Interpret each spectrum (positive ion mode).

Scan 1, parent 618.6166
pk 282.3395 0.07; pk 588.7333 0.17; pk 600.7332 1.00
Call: Likely inorganic or metal-containing ion. Eluted at 24.9 min.

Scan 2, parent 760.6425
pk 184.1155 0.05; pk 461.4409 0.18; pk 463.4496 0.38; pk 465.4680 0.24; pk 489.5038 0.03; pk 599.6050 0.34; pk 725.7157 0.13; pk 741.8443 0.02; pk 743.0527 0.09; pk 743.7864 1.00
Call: The ion is C47H86NO6+. This scan alone may not settle the call. Eluted at 25.0 min.

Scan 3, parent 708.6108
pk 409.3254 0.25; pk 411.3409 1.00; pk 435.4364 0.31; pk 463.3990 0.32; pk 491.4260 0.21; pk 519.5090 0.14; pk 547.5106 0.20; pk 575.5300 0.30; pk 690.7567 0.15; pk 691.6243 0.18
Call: The ion is C43H82NO6+. This scan alone may not settle the call. Some main peaks are unassigned, so the spectrum may be mixed. Eluted at 24.8 min.

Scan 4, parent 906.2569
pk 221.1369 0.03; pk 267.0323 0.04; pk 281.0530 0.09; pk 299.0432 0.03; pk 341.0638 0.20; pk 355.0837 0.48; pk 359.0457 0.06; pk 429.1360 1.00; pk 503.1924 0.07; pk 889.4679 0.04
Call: Likely siloxane background ion. This scan alone may not settle the call. Eluted at 24.2 min.

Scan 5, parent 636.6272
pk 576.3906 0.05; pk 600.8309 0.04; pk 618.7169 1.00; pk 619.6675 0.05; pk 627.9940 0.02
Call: Best ion formula, uncertain: C41H82NO3+. Some main peaks are unassigned, so the spectrum may be mixed. Eluted at 25.0 min.

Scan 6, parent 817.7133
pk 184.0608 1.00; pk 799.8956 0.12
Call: The ion is C47H98N2O6P+. This scan alone may not settle the call. Eluted at 24.6 min.

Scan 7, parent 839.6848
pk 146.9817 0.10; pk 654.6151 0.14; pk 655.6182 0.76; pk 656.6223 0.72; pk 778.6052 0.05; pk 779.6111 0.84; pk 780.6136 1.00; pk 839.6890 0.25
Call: Best ion formula, uncertain: C47H95N2NaO6P+. The selected precursor is its M+2 isotope peak. Eluted at 24.3 min.

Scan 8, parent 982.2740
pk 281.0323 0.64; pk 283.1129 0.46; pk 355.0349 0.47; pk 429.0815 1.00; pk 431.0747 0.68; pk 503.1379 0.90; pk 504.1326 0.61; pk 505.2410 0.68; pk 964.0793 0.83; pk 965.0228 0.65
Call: Best ion formula, uncertain: C43H52NO25+. This scan alone may not settle the call. Eluted at 24.9 min.

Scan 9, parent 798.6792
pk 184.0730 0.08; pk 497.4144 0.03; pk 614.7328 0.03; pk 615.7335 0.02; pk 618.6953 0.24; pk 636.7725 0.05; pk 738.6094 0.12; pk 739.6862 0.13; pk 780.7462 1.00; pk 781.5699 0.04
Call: The ion is C47H92NO8+. This scan alone may not settle the call. Eluted at 24.1 min.

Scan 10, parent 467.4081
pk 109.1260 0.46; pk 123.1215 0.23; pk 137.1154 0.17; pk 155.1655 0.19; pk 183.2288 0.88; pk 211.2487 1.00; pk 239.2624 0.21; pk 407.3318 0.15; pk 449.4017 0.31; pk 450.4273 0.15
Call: Best ion formula, uncertain: C29H55O4+. This scan alone may not settle the call. Eluted at 25.3 min.

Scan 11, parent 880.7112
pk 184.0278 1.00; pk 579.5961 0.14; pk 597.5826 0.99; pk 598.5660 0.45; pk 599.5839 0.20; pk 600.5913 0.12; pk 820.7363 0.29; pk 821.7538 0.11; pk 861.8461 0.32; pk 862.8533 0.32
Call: Likely the lipid PC O-44:4 (C52H98NO7P, [M+H]+). This scan alone may not settle the call. Eluted at 24.9 min.
Fragment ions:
- 184.0278: C8H9O3P+•
- 600.5913: C37H78NO4+

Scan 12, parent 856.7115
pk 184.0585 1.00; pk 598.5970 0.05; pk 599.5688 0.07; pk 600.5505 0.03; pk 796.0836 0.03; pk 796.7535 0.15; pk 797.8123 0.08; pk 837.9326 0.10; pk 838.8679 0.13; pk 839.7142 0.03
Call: Best ion formula, uncertain: C50H99NO7P+. This scan alone may not settle the call. Eluted at 24.8 min.

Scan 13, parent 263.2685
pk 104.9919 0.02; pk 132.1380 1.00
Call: Best ion formula, uncertain: C14H35N2O2+. Eluted at 25.5 min.
Fragment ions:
- 132.1380: C7H18NO+

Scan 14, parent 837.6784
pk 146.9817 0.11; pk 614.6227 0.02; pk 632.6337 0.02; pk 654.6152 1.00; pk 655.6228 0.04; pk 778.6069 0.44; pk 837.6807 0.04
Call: Likely the lipid SM 42:1;O2 (C47H95N2O6P, [M+Na]+). Eluted at 24.3 min.
Fragment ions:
- 146.9817: C2H5NaO4P+
- 778.6069: C44H86NNaO6P+
- 837.6807: C47H95N2NaO6P+ precursor

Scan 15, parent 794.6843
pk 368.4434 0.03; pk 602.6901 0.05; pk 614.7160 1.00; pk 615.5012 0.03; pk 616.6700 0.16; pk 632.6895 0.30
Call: The ion is C48H92NO7+. This scan alone may not settle the call. Some main peaks are unassigned, so the spectrum may be mixed. Eluted at 24.4 min.

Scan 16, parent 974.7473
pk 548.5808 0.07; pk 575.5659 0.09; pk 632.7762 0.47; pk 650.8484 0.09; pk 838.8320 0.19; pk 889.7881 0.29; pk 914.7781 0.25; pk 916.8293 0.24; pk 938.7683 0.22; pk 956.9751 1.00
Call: Best ion formula, uncertain: C54H104NO13+. This scan alone may not settle the call. Eluted at 24.1 min.

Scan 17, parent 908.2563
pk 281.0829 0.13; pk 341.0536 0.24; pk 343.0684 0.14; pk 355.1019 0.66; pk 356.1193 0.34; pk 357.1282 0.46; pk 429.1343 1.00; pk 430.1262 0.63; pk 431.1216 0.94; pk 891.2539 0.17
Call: Likely siloxane background ion. This scan alone may not settle the call. Eluted at 24.2 min.

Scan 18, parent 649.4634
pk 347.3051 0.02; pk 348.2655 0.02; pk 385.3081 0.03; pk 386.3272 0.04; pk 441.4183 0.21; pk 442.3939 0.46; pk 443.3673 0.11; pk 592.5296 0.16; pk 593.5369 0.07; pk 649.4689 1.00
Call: [M+H]+ of C42H63O3P; best candidate, uncertain: Irgafos 168, CC(C)(C)c1ccc(OP(Oc2ccc(C(C)(C)C)cc2C(C)(C)C)Oc2ccc(C(C)(C)C)cc2C(C)(C)C)c(C(C)(C)C)c1. The selected precursor is its M+2 isotope peak. Eluted at 24.8 min.

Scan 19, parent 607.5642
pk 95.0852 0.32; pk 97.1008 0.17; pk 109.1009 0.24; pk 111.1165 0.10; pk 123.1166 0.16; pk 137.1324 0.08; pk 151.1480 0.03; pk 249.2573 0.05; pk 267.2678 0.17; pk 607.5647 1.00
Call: The ion is C39H75O4+. Likely class: Glycerolipids. Eluted at 25.1 min.
Fragment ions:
- 95.0852: C7H11+
- 97.1008: C7H13+
- 109.1009: C8H13+
- 111.1165: C8H15+
- 123.1166: C9H15+
- 137.1324: C10H17+
- 151.1480: C11H19+
- 249.2573: C18H33+
- 267.2678: C18H35O+
- 607.5647: C39H75O4+ precursor

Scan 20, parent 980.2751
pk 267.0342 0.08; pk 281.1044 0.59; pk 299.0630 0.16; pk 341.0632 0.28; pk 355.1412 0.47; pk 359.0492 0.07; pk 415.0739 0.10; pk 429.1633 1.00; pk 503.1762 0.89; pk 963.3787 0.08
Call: Ion C45H51NNaO22+, likely [M+Na]+ of C45H51NO22; structure open. This scan alone may not settle the call. Eluted at 24.7 min.
Fragment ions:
- 267.0342: C8H11O10+
- 281.1044: C17H15NO3+•
- 299.0630: C12H13NO8+•
- 355.1412: C20H21NO5+•
- 429.1633: C34H21+

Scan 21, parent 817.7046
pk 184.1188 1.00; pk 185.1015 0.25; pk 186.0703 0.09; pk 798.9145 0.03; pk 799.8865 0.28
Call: Best ion formula, uncertain: C47H96N2O6P+. The selected precursor is its M+2 isotope peak. Eluted at 24.4 min.

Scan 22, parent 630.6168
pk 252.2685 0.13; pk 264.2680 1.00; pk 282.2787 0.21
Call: A weak lead: Cer 42:2;O2, C42H81NO3, [M+H-H2O]+. Eluted at 24.5 min.
Fragment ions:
- 252.2685: C17H34N+
- 264.2680: C18H34N+
- 282.2787: C18H36NO+

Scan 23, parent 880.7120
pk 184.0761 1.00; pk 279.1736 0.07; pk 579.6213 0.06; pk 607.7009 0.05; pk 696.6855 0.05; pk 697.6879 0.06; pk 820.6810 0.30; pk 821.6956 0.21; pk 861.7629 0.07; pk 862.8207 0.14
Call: Likely the lipid PC O-44:4 (C52H98NO7P, [M+H]+). Eluted at 24.4 min.
Fragment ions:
- 184.0761: C12H10NO+
- 279.1736: C20H23O+
- 696.6855: C44H90NO4+

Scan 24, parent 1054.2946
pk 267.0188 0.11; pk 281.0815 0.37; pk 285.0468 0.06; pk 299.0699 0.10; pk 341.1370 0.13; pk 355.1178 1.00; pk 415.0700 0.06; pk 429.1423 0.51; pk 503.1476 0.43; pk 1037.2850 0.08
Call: Likely siloxane background ion. This scan alone may not settle the call. Eluted at 25.1 min.

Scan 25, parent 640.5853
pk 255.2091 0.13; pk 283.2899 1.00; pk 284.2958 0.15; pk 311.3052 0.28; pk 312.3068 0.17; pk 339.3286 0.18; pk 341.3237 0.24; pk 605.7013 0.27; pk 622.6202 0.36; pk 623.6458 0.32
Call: Best ion formula, uncertain: C39H78NO5+. This scan alone may not settle the call. Some main peaks are unassigned, so the spectrum may be mixed. Eluted at 24.4 min.

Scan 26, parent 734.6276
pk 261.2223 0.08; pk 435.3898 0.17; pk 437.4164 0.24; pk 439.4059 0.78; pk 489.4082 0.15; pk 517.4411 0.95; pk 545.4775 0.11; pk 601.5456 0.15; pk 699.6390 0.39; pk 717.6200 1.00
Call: The ion is C45H84NO6+. This scan alone may not settle the call. Eluted at 24.9 min.

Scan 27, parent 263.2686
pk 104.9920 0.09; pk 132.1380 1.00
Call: Best ion formula, uncertain: C14H35N2O2+. Eluted at 24.7 min.
Fragment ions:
- 132.1380: C7H18NO+

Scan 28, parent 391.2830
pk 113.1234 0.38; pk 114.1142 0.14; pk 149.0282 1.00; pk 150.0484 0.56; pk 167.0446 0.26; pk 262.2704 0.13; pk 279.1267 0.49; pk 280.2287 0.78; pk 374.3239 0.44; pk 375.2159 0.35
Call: Best ion formula, uncertain: C24H39O4+. Some main peaks are unassigned, so the spectrum may be mixed. Eluted at 25.1 min.

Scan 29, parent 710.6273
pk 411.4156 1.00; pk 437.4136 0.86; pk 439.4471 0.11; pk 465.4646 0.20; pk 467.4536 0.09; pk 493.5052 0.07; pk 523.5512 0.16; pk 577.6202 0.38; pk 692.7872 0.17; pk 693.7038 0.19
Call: The ion is C43H84NO6+. This scan alone may not settle the call. Eluted at 25.5 min.

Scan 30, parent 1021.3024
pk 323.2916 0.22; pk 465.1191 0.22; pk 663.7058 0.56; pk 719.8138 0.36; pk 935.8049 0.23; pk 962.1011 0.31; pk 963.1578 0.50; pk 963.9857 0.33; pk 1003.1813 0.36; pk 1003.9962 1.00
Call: Best ion formula, uncertain: C47H54N2NaO22+. This ion alone may not settle the call. Eluted at 24.7 min.

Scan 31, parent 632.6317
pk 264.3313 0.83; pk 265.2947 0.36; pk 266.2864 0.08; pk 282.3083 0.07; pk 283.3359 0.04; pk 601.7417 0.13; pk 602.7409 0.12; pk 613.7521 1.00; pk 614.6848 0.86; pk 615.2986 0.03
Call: The ion is C42H82NO2+. This scan alone may not settle the call. Some main peaks are unassigned, so the spectrum may be mixed. Eluted at 24.5 min.

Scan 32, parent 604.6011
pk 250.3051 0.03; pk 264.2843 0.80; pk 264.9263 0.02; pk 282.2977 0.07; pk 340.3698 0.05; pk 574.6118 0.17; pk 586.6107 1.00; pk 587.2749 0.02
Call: Likely inorganic or metal-containing ion. Eluted at 24.5 min.

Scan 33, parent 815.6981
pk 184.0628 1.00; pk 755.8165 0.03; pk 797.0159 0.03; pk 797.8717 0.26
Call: Best ion formula, uncertain: C47H96N2O6P+. Eluted at 24.7 min.

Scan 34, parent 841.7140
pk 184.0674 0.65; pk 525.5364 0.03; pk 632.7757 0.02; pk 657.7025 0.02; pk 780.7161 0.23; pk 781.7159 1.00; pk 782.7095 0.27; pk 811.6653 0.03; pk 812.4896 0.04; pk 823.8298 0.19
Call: Best ion formula, uncertain: C49H98N2O6P+. Eluted at 24.2 min.

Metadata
MS platform: LTQ Velos ETD
Study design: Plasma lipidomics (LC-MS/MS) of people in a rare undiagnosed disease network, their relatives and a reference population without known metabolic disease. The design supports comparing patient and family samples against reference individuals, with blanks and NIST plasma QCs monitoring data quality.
Run type: pooled QC
Method: LC-MS/MS lipidomics positive mode
Project: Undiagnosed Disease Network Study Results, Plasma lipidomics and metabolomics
